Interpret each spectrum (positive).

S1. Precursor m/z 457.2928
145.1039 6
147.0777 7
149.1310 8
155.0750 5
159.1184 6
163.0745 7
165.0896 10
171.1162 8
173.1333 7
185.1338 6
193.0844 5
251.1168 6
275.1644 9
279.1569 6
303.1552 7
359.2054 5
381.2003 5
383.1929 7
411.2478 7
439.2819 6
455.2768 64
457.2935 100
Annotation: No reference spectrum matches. No formula scored well. Losses from the precursor: C2H6O to 411.2478. RT 215 s.

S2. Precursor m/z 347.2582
145.0999 100
147.1164 51
148.1191 12
149.1334 12
155.0879 13
157.1008 39
159.1150 67
161.0944 15
161.1306 32
163.1119 16 C11H15O+
169.1004 22
171.1151 41
173.1309 66
183.1176 17
185.1328 28
187.1481 20 C14H19+
189.1279 19
189.1641 16
197.1328 12
199.1476 24 C15H19+
201.1634 13 C15H21+
329.2471 33 C22H33O2+
Annotation: Ion C22H35O3+, likely [M+H]+ of C22H34O3; structure open. This scan alone may not settle the call. (p = 0.83). RT 214 s.

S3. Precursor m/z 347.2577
145.1004 100
146.1051 22
147.0778 17
147.1160 46
149.0942 21
149.1340 14
151.1113 17 C10H15O+
155.0821 14
157.1002 31
159.1170 54
161.1316 33
171.1153 52
173.1319 54
174.1345 13
183.1148 14
185.1311 18
197.1323 16
199.1488 15
201.1651 13
217.1564 11
239.1782 11
329.2458 21 C22H33O2+
Annotation: Ion C22H35O3+, likely [M+H]+ of C22H34O3; structure open. (p = 0.70). RT 205 s.

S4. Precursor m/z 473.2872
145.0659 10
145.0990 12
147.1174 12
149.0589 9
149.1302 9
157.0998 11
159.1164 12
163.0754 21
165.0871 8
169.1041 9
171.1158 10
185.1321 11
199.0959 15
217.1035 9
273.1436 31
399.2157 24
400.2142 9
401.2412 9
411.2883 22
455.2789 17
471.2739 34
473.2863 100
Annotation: Best ion formula, uncertain: C26H42NaO6+. RT 203 s.

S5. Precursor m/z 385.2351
145.1005 65
146.1024 24
149.0946 33 C10H13O+
155.0850 18 C12H11+
157.1001 52
159.1161 52
161.1293 21
169.1002 26
171.1156 49
173.1322 22
183.1177 24
185.1319 26
187.1485 23
199.1467 17 C15H19+
201.1627 20 C15H21+
219.0974 17 C11H16NaO3+
222.1437 20
309.2232 17
327.2310 37 C22H31O2+
328.2361 16
344.2596 100
345.2592 28
Annotation: Ion C22H34NaO4+, likely [M+Na]+ of C22H34O4; structure open. (p = 0.89). RT 188 s.

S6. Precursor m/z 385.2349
145.1006 51
147.1156 22
149.0951 32 C10H13O+
152.1051 15
155.0853 13 C12H11+
157.1006 54
159.1164 45
169.1005 16
171.1165 41
173.1312 14
183.1163 17 C14H15+
185.1310 20
187.1477 21 C14H19+
196.1337 13
197.1314 13 C15H17+
199.1501 16
201.1643 16
219.0995 33
326.2480 21
327.2316 47 C22H31O2+
344.2582 100
345.2620 26
Annotation: Ion C22H34NaO4+, likely [M+Na]+ of C22H34O4; structure open. (p = 0.89). RT 187 s.

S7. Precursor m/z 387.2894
145.0999 100
147.1165 24
155.0844 59 C12H11+
157.1006 89
159.1166 62
169.0998 53
171.1158 78
173.1318 30
181.1032 22
183.1163 39 C14H15+
185.1316 39
195.1156 24 C15H15+
197.1317 25 C15H17+
199.1481 34 C15H19+
209.1334 25
211.1483 39 C16H19+
213.1637 19 C16H21+
237.1619 30
255.1727 20 C18H23O+
273.1834 71 C18H25O2+
309.2223 26
327.2296 56 C22H31O2+
Annotation: Ion C25H39O3+, likely [M+H]+ of C25H38O3; structure open. (p = 0.79). RT 272 s.

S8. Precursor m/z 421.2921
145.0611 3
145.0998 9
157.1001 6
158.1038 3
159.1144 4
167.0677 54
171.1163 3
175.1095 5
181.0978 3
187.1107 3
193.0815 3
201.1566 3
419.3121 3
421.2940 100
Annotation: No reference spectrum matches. Formula candidates: C23H42NaO5+, score 0.10. RT 273 s.

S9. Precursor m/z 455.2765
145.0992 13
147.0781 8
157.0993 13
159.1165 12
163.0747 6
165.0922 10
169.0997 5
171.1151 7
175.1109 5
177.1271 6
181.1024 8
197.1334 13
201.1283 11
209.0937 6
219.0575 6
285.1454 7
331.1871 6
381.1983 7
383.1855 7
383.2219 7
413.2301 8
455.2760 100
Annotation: Best ion formula, uncertain: C26H40NaO5+. RT 198 s.

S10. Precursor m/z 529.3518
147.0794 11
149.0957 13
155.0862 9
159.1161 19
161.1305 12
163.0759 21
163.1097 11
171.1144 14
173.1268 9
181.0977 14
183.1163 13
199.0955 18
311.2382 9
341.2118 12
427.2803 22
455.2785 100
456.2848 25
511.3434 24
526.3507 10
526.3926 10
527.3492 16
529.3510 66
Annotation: Best ion formula, uncertain: C32H49O6+. RT 286 s.

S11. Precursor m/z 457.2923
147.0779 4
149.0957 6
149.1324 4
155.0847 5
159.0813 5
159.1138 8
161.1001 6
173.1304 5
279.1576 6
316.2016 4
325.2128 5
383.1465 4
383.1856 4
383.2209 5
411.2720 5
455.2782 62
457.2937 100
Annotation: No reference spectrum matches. No formula scored well. By mass alone: 155.0847 C12H11+, 149.1324 C11H17+, 149.0957 C10H13O+. RT 217 s.

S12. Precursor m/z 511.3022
145.0992 13
147.1142 11
155.0834 12
157.0995 18
161.0940 8 C9H14NaO+
167.0667 27 C7H12NaO3+
169.1017 10
183.1181 9
187.1077 8 C11H16NaO+
197.1325 9 C15H17+
233.1115 12
261.1885 7
267.1761 8
355.2670 8
357.2799 19
367.2263 57 C24H31O3+
368.2321 14
399.2156 8 C24H31O5+
439.2435 10 C25H36NaO5+
508.3348 7
509.2881 8
511.3036 100 precursor
Annotation: Best ion formula, uncertain: C29H44NaO6+. (p = 0.83). RT 210 s.

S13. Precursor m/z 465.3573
145.1005 44
147.0815 18
147.1155 64
149.0966 14
149.1315 16 C11H17+
157.0992 16
161.0960 17 C11H13O+
161.1312 72
163.1113 21 C11H15O+
169.1011 12
171.1178 88
172.1189 34
173.1304 32
174.1366 12
175.1103 31 C12H15O+
189.1272 69 C13H17O+
191.1420 100 C13H19O+
192.1471 20
207.1361 25
215.1411 18
233.1527 12 C15H21O2+
429.3425 13
Annotation: Best ion formula, uncertain: C28H49O5+. (p = 0.65). RT 284 s.

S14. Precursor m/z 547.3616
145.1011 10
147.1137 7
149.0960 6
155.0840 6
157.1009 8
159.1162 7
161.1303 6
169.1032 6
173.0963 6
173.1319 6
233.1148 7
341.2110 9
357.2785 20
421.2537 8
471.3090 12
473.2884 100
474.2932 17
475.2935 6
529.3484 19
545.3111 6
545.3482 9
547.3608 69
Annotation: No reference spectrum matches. No formula scored well. Losses from the precursor: H2O to 529.3484. By mass alone: 149.0960 C10H13O+. RT 212 s.

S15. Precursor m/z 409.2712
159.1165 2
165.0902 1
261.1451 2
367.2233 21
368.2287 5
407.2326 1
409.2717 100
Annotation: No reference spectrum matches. No formula scored well. Losses from the precursor: C3H6 to 367.2233. RT 287 s.

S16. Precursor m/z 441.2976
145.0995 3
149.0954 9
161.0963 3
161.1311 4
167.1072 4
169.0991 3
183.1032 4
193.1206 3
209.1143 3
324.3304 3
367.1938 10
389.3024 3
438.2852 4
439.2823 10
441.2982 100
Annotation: Best ion formula, uncertain: C26H42NaO4+. RT 250 s.

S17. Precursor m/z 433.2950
145.0621 12
145.1012 30
147.0798 12 C10H11O+
147.1152 27
149.0597 9 C9H9O2+
149.0958 17 C10H13O+
155.0847 10 C12H11+
157.0996 36
159.1144 11
163.1120 12 C11H15O+
169.1004 15
171.1173 22
173.1322 40
175.1107 22 C12H15O+
181.0971 10
183.1180 12
187.1100 12 C13H15O+
189.1275 10 C13H17O+
191.1425 100 C13H19O+
197.1328 11
215.1420 25 C15H19O+
431.2777 14
Annotation: Best ion formula, uncertain: C26H41O5+. (p = 0.89). RT 247 s.

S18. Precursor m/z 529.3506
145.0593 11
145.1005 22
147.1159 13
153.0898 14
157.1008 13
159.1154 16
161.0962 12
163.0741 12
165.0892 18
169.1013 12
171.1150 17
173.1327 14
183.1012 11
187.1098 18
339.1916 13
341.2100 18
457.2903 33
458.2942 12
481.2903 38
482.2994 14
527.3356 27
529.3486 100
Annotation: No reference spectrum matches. No formula scored well. RT 263 s.

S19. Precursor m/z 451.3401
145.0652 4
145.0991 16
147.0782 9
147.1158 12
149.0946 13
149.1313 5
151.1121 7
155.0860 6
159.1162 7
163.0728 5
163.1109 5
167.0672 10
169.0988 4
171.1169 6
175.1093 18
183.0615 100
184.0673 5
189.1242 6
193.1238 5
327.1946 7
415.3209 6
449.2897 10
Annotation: Best ion formula, uncertain: C27H47O5+. This scan alone may not settle the call. RT 261 s.

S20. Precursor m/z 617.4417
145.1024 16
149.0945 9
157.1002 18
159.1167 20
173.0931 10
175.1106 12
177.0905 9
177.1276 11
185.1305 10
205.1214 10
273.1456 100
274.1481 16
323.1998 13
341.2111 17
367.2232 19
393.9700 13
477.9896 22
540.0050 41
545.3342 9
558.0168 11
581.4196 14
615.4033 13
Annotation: Composition C37H61O7+; not identified further. Much of the strong signal is not assigned to this ion. RT 283 s.

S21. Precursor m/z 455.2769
145.0991 6
149.0954 7 C10H13O+
157.0989 7
159.0777 4 C9H12NaO+
159.1151 5
163.0753 5 C10H11O2+
165.0883 4 C8H14NaO2+
171.1149 6
177.0917 4
181.0835 3 C8H14NaO3+
185.1315 5
199.1481 4 C15H19+
211.1481 4 C16H19+
219.0985 3 C11H16NaO3+
296.2948 7
327.2336 4
369.2400 24
370.2444 11
381.2033 4 C22H30NaO4+
435.3122 5
453.2652 7
455.2755 100 precursor
Annotation: Best ion formula, uncertain: C26H40NaO5+. (p = 0.61). RT 229 s.

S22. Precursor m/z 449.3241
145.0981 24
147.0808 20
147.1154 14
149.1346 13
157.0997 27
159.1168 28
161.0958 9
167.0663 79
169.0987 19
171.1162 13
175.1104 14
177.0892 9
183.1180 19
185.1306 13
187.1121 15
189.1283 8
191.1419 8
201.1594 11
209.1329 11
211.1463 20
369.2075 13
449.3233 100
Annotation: Best ion formula, uncertain: C27H45O5+. This scan alone may not settle the call. RT 270 s.

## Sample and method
Mass spectrometer: maXis
Preparation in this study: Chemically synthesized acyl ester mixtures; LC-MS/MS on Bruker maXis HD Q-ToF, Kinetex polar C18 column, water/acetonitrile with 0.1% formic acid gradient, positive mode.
Material: synthetic acyl ester mixture with fatty acid C22:5
Method: LC-MS/MS, maXis Q-ToF, positive mode
Run type: standard
Title: Synthetic mixtures of acyl esters
Keywords: acyl esters, lipid
MassIVE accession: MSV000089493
